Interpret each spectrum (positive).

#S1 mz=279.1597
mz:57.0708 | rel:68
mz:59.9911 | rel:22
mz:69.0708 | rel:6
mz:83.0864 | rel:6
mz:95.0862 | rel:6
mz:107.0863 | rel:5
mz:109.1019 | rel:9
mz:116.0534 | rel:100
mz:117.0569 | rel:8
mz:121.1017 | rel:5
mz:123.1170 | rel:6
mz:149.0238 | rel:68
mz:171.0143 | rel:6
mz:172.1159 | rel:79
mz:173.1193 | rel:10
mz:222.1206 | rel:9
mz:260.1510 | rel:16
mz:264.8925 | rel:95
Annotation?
C16H23O4+; most likely C16H22O4 as [M+H]+. No structure assigned. Much of the strong signal is not assigned to this ion. It comes off at 30.0 min.

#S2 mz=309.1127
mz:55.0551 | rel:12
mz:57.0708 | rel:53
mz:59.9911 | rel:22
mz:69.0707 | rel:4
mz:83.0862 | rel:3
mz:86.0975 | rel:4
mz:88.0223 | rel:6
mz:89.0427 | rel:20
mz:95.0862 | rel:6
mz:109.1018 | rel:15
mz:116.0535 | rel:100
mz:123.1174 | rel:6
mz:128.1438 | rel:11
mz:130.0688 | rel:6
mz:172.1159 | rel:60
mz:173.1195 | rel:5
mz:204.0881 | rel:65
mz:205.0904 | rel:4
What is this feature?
Ion formula probably C12H25N2OS3+. Confidence 0.56. It comes off at 30.1 min.
Peaks: 55.0551 C4H7+; 57.0708 C4H9+; 59.9911 CH2NS+; 86.0975 C5H12N+; 88.0223 C3H6NS+; 89.0427 C4H9S+; 95.0862 C7H11+; 109.1018 C8H13+; 116.0535 C5H10NS+ (C7H15NOS2 lost); 123.1174 C9H15+ (C3H10N2OS3 lost); 128.1438 C8H18N+ (C4H7NOS3 lost); 130.0688 C6H12NS+ (C6H13NOS2 lost); 172.1159 C9H18NS+ (C3H7NOS2 lost); 204.0881 C9H18NS2+ (C3H7NOS lost)

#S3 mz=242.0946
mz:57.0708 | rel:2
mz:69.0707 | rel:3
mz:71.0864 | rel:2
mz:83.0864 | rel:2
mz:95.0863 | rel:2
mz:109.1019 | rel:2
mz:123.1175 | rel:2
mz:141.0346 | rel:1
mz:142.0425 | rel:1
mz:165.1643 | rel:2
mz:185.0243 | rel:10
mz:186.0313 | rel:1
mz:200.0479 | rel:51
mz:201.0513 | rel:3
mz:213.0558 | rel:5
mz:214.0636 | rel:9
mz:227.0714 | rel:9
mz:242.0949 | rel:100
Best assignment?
Neutral losses: C2H4 to 214.0636, C3H6 to 200.0479. Candidate ion formulas, none certain: C12H17ClNO2+ (89% of fragment height). The first would be C12H16ClNO2 as [M+H]+. If C12H17ClNO2+: assigned ions: 214.0636 C10H13ClNO2+, 200.0479 C9H11ClNO2+, 109.1019 C8H13+, 95.0863 C7H11+, 69.0707 C5H9+, 57.0708 C4H9+. It comes off at 30.1 min.

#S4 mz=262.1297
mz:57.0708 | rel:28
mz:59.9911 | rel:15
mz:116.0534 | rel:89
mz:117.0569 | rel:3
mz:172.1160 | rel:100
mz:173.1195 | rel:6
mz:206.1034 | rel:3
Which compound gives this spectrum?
C12H24NOS2+; most likely C12H23NOS2 as [M+H]+. No structure assigned. Confidence 0.85. It comes off at 30.2 min.
Ranked candidates for C12H23NOS2 [M+H]+: 15% CCCCN(CCCC)C(=S)SCC(C)=O (in silico); 3% CCCCN(CCCC)C(=S)SCC1CO1 (in silico); 82% other
Peaks: 57.0708 C4H9+; 59.9911 CH2NS+; 116.0534 C5H10NS+ (C7H14OS lost); 172.1160 C9H18NS+ (C3H6OS lost)

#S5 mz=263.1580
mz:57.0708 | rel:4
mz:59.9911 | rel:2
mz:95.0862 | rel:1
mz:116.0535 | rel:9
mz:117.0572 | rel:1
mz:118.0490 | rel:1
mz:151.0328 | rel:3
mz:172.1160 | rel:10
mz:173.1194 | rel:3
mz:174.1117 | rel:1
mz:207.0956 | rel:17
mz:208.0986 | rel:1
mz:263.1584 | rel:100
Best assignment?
The ion is C15H23N2S+. A better scan would help confirm this. Confidence 0.98. It comes off at 30.4 min.
Peaks: 57.0708 C4H9+; 59.9911 CH2NS+; 116.0535 C5H10NS+ (C10H13N lost); 151.0328 C7H7N2S+ (C8H16 lost); 172.1160 C9H18NS+ (C6H5N lost); 207.0956 C11H15N2S+ (C4H8 lost); 263.1584 precursor

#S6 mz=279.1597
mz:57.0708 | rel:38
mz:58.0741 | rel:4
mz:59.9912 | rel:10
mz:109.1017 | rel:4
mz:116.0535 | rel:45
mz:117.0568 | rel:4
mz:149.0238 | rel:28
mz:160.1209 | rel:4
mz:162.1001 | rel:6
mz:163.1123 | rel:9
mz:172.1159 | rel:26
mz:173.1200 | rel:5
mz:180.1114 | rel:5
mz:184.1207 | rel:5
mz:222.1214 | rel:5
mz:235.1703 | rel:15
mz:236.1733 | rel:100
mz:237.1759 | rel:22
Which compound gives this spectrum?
Ion formula probably C16H23O4+. Much of the strong signal is not assigned to this ion. It comes off at 30.6 min.

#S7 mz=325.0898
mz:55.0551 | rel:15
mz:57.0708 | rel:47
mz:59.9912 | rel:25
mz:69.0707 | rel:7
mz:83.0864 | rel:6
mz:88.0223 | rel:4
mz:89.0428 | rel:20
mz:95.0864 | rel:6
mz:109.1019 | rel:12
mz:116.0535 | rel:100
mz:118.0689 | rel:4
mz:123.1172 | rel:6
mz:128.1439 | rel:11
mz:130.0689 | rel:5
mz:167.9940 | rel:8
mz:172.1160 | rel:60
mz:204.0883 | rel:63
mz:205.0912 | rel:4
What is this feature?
By mass alone: 123.1172 C9H15+, 109.1019 C8H13+, 95.0864 C7H11+, 83.0864 C6H11+, 69.0707 C5H9+, 55.0551 C4H7+. Candidate ion formulas, none certain: C11H21N2O5S2+ (91% of fragment height). It comes off at 30.7 min.

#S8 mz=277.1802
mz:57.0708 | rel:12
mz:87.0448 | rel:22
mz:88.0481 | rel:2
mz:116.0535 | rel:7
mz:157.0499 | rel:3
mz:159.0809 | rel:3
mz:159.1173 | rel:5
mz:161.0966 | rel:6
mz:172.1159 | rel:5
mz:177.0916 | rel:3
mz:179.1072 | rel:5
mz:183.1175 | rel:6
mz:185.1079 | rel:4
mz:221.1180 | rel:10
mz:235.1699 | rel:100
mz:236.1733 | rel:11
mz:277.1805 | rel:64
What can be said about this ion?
C17H25O3+; most likely C17H24O3 as [M+H]+. No structure assigned. Confidence 0.86. It comes off at 30.7 min.
Ranked candidates for C17H24O3 [M+H]+: 5% (2,6-ditert-butyl-4-formylphenyl) acetate, CC(=O)Oc1c(C(C)(C)C)cc(C=O)cc1C(C)(C)C; 4% (3,6-ditert-butyl-2-formylphenyl) acetate, CC(=O)Oc1c(C(C)(C)C)ccc(C(C)(C)C)c1C=O; 4% C=C1C(C2C(CCC(C)=O)C2(C)C)=CCC1OC(C)=O; 87% other
Peaks: 57.0708 C4H9+; 87.0448 C4H7O2+ (C13H18O lost); 159.1173 C12H15+ (C5H10O3 lost); 161.0966 C11H13O+ (C6H12O2 lost); 179.1072 C11H15O2+ (C6H10O lost); 183.1175 C14H15+ (C3H10O3 lost); 221.1180 C13H17O3+ (C4H8 lost); 235.1699 C15H23O2+ (C2H2O lost); 277.1805 precursor

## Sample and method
Source given for the study: environmental samples
Study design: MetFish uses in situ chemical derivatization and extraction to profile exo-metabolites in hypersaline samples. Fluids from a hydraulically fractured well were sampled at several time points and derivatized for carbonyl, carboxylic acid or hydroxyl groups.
Method: hydroxyl derivatization
Dataset: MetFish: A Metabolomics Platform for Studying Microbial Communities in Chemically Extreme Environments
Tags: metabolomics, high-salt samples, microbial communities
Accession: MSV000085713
